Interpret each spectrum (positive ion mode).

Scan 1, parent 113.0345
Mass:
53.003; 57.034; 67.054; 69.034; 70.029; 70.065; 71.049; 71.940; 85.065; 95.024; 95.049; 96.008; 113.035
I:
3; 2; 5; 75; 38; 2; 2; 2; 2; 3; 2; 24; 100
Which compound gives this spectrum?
[M+H]+ of C4H4N2O2; best candidate, uncertain: Uracil, O=c1cc[nH]c(=O)[nH]1. RT 1.7 min.

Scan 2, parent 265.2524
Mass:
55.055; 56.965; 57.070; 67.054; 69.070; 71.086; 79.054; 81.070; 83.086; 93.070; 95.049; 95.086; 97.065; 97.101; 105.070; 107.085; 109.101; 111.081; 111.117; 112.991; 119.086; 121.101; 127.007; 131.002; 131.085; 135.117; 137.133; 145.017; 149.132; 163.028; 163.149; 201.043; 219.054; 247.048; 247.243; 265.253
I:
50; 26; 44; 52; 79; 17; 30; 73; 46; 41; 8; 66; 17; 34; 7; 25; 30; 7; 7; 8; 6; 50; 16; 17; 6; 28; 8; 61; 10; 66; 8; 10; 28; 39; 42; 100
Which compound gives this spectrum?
Likely formula C18H34O2 ([M+H-H2O]+, ion C18H33O+). Likely class: Fatty Acyls. RT 1.7 min.
Assigned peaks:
- 55.055 C4H7+
- 57.070 C4H9+
- 67.054 C5H7+ loss of C13H26O
- 69.070 C5H9+ loss of C13H24O
- 71.086 C5H11+ loss of C13H22O
- 79.054 C6H7+ loss of C12H26O
- 81.070 C6H9+ loss of C12H24O
- 83.086 C6H11+ loss of C12H22O
- 93.070 C7H9+ loss of C11H24O
- 95.049 C6H7O+ loss of C12H26
- 95.086 C7H11+ loss of C11H22O
- 97.065 C6H9O+ loss of C12H24
- 97.101 C7H13+ loss of C11H20O
- 105.070 C8H9+ loss of C10H24O
- 107.085 C8H11+ loss of C10H22O
- 109.101 C8H13+ loss of C10H20O
- 111.081 C7H11O+ loss of C11H22
- 111.117 C8H15+ loss of C10H18O
- 119.086 C9H11+ loss of C9H22O
- 121.101 C9H13+ loss of C9H20O
- 135.117 C10H15+ loss of C8H18O
- 137.133 C10H17+ loss of C8H16O
- 149.132 C11H17+ loss of C7H16O
- 163.149 C12H19+ loss of C6H14O
- 247.243 C18H31+ loss of H2O
- 265.253 C18H33O+ (precursor)

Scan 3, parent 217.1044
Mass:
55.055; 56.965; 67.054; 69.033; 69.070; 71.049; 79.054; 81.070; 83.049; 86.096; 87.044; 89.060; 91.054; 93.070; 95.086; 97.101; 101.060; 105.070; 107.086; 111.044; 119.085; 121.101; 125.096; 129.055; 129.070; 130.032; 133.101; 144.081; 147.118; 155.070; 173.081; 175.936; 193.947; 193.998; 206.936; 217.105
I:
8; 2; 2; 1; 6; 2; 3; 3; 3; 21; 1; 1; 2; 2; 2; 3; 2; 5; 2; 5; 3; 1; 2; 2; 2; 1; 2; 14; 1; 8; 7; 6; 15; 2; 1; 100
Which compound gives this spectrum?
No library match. No confident formula. Fragments with one fitting formula: 173.081 C8H13O4+, 133.101 C10H13+, 129.070 C10H9+, 119.085 C9H11+, 107.086 C8H11+, 105.070 C8H9+, 93.070 C7H9+, 91.054 C7H7+, 89.060 C4H9O2+, 86.096 C5H12N+, 81.070 C6H9+, 79.054 C6H7+, 67.054 C5H7+, 55.055 C4H7+. Possible markers: 86.096 (leucine or isoleucine immonium). RT 1.7 min.

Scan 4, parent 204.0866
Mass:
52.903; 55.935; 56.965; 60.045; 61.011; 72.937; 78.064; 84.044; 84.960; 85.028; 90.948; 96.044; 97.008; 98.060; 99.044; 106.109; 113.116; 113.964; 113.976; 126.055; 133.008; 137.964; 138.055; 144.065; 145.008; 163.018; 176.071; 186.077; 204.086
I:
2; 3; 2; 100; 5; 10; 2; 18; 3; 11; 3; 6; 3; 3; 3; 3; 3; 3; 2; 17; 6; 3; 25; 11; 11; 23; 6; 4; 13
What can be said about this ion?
[M+H-H2O]+ of C8H15NO6; probably N-acetylglucosamine, CC(=O)NC1C(O)OC(CO)C(O)C1O or a near isomer. Likely class: Organooxygen compounds. RT 1.8 min.
Assigned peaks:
- 60.045 C2H6NO+ loss of C6H8O4
- 84.044 C4H6NO+ loss of C4H8O4
- 85.028 C4H5O2+ loss of C4H9NO3
- 96.044 C5H6NO+ loss of C3H8O4
- 126.055 C6H8NO2+ loss of C2H6O3
- 138.055 C7H8NO2+ loss of CH6O3
- 144.065 C6H10NO3+ loss of C2H4O2
- 204.086 C8H14NO5+ (precursor)
Possible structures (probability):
- 28% N-acetylglucosamine, CC(=O)NC1C(O)OC(CO)C(O)C1O as [M+H-H2O]+
- 10% N-Acetyl-glucopyranosylamine, CC(=O)NC1OC(CO)C(O)C(O)C1O as [M+H-H2O]+
- 4% CC1=NC2C(O1)OC(CO)C(O)C2O as [M+H]+
- 58% something else

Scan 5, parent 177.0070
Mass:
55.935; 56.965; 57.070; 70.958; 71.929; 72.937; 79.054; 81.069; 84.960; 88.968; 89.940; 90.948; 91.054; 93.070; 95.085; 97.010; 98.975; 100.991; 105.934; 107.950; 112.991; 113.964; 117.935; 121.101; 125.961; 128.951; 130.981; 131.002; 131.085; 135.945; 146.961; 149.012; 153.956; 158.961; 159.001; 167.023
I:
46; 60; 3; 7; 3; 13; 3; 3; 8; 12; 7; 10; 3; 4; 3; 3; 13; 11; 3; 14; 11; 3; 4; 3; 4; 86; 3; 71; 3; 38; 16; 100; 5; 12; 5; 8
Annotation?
Reads as inorganic or metal-containing ion. RT 1.9 min.

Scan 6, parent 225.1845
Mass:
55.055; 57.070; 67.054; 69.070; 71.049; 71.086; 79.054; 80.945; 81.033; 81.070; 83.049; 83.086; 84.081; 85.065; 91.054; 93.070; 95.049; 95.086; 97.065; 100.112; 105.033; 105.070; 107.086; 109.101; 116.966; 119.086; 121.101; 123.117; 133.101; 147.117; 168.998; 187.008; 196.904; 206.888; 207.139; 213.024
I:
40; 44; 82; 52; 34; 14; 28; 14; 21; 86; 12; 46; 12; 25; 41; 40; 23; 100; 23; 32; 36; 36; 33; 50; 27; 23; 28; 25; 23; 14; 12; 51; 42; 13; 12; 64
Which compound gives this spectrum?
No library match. No confident formula. Fragments with one fitting formula: 123.117 C9H15+, 121.101 C9H13+, 109.101 C8H13+, 107.086 C8H11+, 97.065 C6H9O+, 95.086 C7H11+, 95.049 C6H7O+, 93.070 C7H9+, 85.065 C5H9O+, 83.086 C6H11+, 83.049 C5H7O+, 81.070 C6H9+, 81.033 C5H5O+, 79.054 C6H7+, 71.086 C5H11+, 71.049 C4H7O+, 69.070 C5H9+, 67.054 C5H7+, 57.070 C4H9+, 55.055 C4H7+. RT 2.0 min.

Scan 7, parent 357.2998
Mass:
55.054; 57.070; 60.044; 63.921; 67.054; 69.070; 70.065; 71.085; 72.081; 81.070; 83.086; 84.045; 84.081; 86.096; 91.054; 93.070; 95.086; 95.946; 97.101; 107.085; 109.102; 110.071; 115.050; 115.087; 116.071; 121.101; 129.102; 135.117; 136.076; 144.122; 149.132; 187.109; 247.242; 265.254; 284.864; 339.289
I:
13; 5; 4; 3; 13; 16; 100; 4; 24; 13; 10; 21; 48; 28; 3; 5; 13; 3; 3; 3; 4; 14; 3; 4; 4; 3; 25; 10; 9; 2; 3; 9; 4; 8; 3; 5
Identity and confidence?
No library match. No confident formula. Fragments with one fitting formula: 136.076 C8H10NO+, 135.117 C10H15+, 129.102 C6H13N2O+, 110.071 C5H8N3+, 95.086 C7H11+, 86.096 C5H12N+, 84.081 C5H10N+, 84.045 C4H6NO+, 83.086 C6H11+, 81.070 C6H9+, 72.081 C4H10N+, 70.065 C4H8N+, 69.070 C5H9+, 67.054 C5H7+, 55.054 C4H7+. Possible markers: 86.096 (leucine or isoleucine immonium), 84.081 (lysine or pipecolate immonium), 84.045 (glutamate or glutamine fragment). RT 2.0 min.

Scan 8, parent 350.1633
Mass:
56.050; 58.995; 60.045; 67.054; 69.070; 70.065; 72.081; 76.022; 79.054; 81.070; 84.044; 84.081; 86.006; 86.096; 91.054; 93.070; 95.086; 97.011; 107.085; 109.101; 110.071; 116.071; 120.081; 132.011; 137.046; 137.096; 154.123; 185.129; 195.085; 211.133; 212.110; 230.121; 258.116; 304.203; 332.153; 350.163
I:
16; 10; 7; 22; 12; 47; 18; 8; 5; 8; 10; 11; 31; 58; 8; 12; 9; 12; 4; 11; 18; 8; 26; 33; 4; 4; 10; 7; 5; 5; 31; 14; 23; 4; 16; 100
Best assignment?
Likely formula C15H27NO6S ([M+H]+, ion C15H28NO6S+). RT 2.3 min.
Assigned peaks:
- 56.050 C3H6N+
- 58.995 C2H3S+
- 60.045 C2H6NO+
- 67.054 C5H7+
- 69.070 C5H9+
- 70.065 C4H8N+
- 72.081 C4H10N+
- 76.022 C2H6NS+
- 79.054 C6H7+
- 81.070 C6H9+
- 84.044 C4H6NO+
- 84.081 C5H10N+
- 86.006 C3H4NS+
- 86.096 C5H12N+
- 91.054 C7H7+
- 93.070 C7H9+
- 95.086 C7H11+
- 97.011 C5H5S+
- 107.085 C8H11+
- 109.101 C8H13+
- 116.071 C5H10NO2+
- 120.081 C8H10N+
- 132.011 C4H6NO2S+
- 137.096 C9H13O+
- 154.123 C9H16NO+ loss of C6H12O5S
- 211.133 C12H19O3+ loss of C3H9NO3S
- 212.110 C11H18NOS+ loss of C4H10O5
- 230.121 C11H20NO2S+ loss of C4H8O4
- 258.116 C12H20NO3S+ loss of C3H8O3
- 332.153 C15H26NO5S+ loss of H2O
- 350.163 C15H28NO6S+ (precursor)
Possible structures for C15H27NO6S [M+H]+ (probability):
- 21% O=C(CCCCCCCC1NC(C(=O)O)CS1)OCC(O)CO (in silico)
- 79% something else

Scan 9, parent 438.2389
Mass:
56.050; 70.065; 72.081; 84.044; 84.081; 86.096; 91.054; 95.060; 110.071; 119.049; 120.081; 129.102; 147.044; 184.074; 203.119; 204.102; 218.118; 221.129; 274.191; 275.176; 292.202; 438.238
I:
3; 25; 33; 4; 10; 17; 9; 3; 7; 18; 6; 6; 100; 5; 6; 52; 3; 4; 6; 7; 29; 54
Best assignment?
[M+H]+ of C25H31N3O4; best candidate, uncertain: Dicoumaroyl Spermidine, O=C(C=Cc1ccc(O)cc1)NCCCCNCCCNC(=O)C=Cc1ccc(O)cc1. RT 2.3 min.
Assigned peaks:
- 70.065 C4H8N+
- 72.081 C4H10N+
- 84.044 C4H6NO+
- 84.081 C5H10N+
- 86.096 C5H12N+
- 91.054 C7H7+
- 110.071 C5H8N3+
- 119.049 C8H7O+
- 120.081 C8H10N+
- 129.102 C6H13N2O+
- 147.044 C9H7O2+
- 203.119 C12H15N2O+
- 204.102 C12H14NO2+
- 274.191 C16H24N3O+ loss of C9H8O3
- 275.176 C16H23N2O2+ loss of C9H9NO2
- 292.202 C16H26N3O2+ loss of C9H6O2
- 438.238 C25H32N3O4+ (precursor)
Possible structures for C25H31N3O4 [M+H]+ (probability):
- 52% Dicoumaroyl Spermidine, O=C(C=Cc1ccc(O)cc1)NCCCCNCCCNC(=O)C=Cc1ccc(O)cc1
- 9% O=C1CC(c2ccc(O)cc2)NCCCN(C(=O)C=Cc2ccc(O)cc2)CCCCN1
- 3% O=C1CC(c2ccc(O)cc2)NCCCCN(C(=O)C=Cc2ccc(O)cc2)CCCN1 (in silico)
- 36% something else

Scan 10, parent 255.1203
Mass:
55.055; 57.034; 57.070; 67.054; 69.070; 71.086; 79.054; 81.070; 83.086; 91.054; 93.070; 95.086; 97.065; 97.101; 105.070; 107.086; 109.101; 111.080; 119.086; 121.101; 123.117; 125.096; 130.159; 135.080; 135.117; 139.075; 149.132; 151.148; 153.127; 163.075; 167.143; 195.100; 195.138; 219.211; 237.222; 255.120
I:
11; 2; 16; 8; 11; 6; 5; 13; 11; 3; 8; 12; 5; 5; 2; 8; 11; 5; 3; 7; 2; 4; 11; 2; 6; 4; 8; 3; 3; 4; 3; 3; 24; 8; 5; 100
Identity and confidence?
Ion formula probably C11H20NaO5+. This spectrum alone may not be enough to confirm it. RT 2.3 min.
Assigned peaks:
- 55.055 C4H7+
- 57.034 C3H5O+ loss of C8H15NaO4
- 57.070 C4H9+ loss of C7H11NaO5
- 67.054 C5H7+ loss of C6H13NaO5
- 69.070 C5H9+ loss of C6H11NaO5
- 71.086 C5H11+ loss of C6H9NaO5
- 79.054 C6H7+ loss of C5H13NaO5
- 81.070 C6H9+ loss of C5H11NaO5
- 83.086 C6H11+ loss of C5H9NaO5
- 91.054 C7H7+ loss of C4H13NaO5
- 93.070 C7H9+ loss of C4H11NaO5
- 95.086 C7H11+ loss of C4H9NaO5
- 97.065 C6H9O+ loss of C5H11NaO4
- 97.101 C7H13+ loss of C4H7NaO5
- 105.070 C8H9+ loss of C3H11NaO5
- 107.086 C8H11+ loss of C3H9NaO5
- 109.101 C8H13+ loss of C3H7NaO5
- 111.080 C7H11O+ loss of C4H9NaO4
- 119.086 C9H11+ loss of C2H9NaO5
- 121.101 C9H13+ loss of C2H7NaO5
- 123.117 C9H15+ loss of C2H5NaO5
- 125.096 C8H13O+ loss of C3H7NaO4
- 135.080 C9H11O+ loss of C2H9NaO4
- 135.117 C10H15+ loss of CH5NaO5
- 139.075 C8H11O2+ loss of C3H9NaO3
- 153.127 C10H17O+ loss of CH3NaO4
- 163.075 C10H11O2+ loss of CH9NaO3
- 195.100 C9H16NaO3+ loss of C2H4O2
- 255.120 C11H20NaO5+ (precursor)

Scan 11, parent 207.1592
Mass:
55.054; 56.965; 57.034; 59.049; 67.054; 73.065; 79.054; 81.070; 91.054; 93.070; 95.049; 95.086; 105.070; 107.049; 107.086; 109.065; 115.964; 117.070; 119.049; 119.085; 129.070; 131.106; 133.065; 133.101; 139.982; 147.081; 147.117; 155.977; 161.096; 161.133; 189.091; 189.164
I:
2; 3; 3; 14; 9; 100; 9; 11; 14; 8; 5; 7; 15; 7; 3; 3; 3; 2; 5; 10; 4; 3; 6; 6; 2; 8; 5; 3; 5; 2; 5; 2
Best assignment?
Ion formula probably C10H23O4+. RT 2.4 min.
Assigned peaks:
- 59.049 C3H7O+ loss of C7H16O3
- 67.054 C5H7+ loss of C5H16O4
- 73.065 C4H9O+ loss of C6H14O3
- 79.054 C6H7+ loss of C4H16O4
- 81.070 C6H9+ loss of C4H14O4
- 91.054 C7H7+ loss of C3H16O4
- 93.070 C7H9+ loss of C3H14O4
- 95.049 C6H7O+ loss of C4H16O3
- 95.086 C7H11+ loss of C3H12O4
- 105.070 C8H9+ loss of C2H14O4
- 119.085 C9H11+ loss of CH12O4
Possible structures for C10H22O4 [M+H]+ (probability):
- 9% COCC(C)OCC(C)OCC(C)O
- 4% decane-1,5,6,10-tetrol, OCCCCC(O)C(O)CCCCO (in silico)
- 87% something else

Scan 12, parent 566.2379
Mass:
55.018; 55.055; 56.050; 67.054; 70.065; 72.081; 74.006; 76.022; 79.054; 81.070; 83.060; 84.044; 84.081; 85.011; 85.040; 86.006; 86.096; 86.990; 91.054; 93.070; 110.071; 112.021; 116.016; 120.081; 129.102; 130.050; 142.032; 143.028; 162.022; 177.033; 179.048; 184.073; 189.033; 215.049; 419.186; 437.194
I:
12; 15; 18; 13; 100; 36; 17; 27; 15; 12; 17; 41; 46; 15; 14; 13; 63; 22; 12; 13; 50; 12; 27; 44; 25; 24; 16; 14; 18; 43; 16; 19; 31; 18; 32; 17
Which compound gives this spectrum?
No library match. No confident formula. Fragments with one fitting formula: 130.050 C5H8NO3+, 129.102 C6H13N2O+, 120.081 C8H10N+, 110.071 C5H8N3+, 93.070 C7H9+, 91.054 C7H7+, 86.096 C5H12N+, 85.040 C3H5N2O+, 84.081 C5H10N+, 84.044 C4H6NO+, 83.060 C4H7N2+, 81.070 C6H9+, 79.054 C6H7+, 72.081 C4H10N+, 70.065 C4H8N+, 67.054 C5H7+, 56.050 C3H6N+, 55.055 C4H7+, 55.018 C3H3O+. Possible markers: 120.081 (phenylalanine immonium), 110.071 (histidine immonium), 84.081 (lysine or pipecolate immonium). RT 2.4 min.

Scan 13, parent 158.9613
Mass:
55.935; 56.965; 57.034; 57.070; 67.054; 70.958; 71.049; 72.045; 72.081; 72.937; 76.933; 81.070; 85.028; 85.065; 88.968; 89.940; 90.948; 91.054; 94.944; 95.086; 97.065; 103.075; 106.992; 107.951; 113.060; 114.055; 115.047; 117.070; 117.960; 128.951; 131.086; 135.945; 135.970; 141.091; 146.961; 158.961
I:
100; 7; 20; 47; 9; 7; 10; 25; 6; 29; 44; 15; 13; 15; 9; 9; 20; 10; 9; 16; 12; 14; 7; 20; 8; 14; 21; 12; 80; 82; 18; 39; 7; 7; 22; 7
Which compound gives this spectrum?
Reads as inorganic or metal-containing ion. RT 2.4 min.

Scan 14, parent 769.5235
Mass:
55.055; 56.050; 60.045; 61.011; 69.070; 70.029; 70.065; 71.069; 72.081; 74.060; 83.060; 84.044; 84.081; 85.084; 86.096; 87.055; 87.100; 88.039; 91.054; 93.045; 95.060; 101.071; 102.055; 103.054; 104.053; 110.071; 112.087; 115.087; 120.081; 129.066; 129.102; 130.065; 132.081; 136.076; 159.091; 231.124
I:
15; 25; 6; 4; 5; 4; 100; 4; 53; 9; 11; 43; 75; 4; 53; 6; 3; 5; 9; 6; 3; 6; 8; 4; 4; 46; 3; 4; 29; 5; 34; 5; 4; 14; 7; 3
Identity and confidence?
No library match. No confident formula. Fragments with one fitting formula: 159.091 C10H11N2+, 136.076 C8H10NO+, 129.102 C6H13N2O+, 120.081 C8H10N+, 110.071 C5H8N3+, 102.055 C4H8NO2+, 101.071 C4H9N2O+, 93.045 C5H5N2+, 91.054 C7H7+, 88.039 C3H6NO2+, 87.055 C3H7N2O+, 86.096 C5H12N+, 84.081 C5H10N+, 84.044 C4H6NO+, 83.060 C4H7N2+, 74.060 C3H8NO+, 72.081 C4H10N+, 70.065 C4H8N+, 60.045 C2H6NO+, 56.050 C3H6N+, 55.055 C4H7+. Possible markers: 120.081 (phenylalanine immonium), 110.071 (histidine immonium), 86.096 (leucine or isoleucine immonium). RT 2.4 min.

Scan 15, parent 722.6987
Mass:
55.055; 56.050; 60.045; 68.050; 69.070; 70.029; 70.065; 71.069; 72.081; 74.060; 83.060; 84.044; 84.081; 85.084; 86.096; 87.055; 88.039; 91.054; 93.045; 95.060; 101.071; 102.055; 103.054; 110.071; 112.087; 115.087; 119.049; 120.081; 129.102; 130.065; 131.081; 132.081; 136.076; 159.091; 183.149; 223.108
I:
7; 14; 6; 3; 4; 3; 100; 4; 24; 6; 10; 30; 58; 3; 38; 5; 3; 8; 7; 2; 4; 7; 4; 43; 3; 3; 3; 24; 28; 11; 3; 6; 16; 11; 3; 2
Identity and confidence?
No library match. No confident formula. Fragments with one fitting formula: 159.091 C10H11N2+, 136.076 C8H10NO+, 132.081 C9H10N+, 130.065 C9H8N+, 129.102 C6H13N2O+, 120.081 C8H10N+, 110.071 C5H8N3+, 102.055 C4H8NO2+, 93.045 C5H5N2+, 91.054 C7H7+, 87.055 C3H7N2O+, 86.096 C5H12N+, 84.081 C5H10N+, 84.044 C4H6NO+, 83.060 C4H7N2+, 74.060 C3H8NO+, 72.081 C4H10N+, 70.065 C4H8N+, 60.045 C2H6NO+, 56.050 C3H6N+, 55.055 C4H7+. Possible markers: 136.076 (tyrosine immonium), 120.081 (phenylalanine immonium), 110.071 (histidine immonium). RT 2.4 min.

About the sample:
Instrument: Q Exactive
Preparation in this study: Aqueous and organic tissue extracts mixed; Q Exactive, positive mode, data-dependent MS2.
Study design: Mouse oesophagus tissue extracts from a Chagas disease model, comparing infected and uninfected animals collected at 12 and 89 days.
Run details: method: Q Exactive, positive mode, ddMS2; run type: pooled QC
Title: Mice GIMap Oesophagus Positive
Accession: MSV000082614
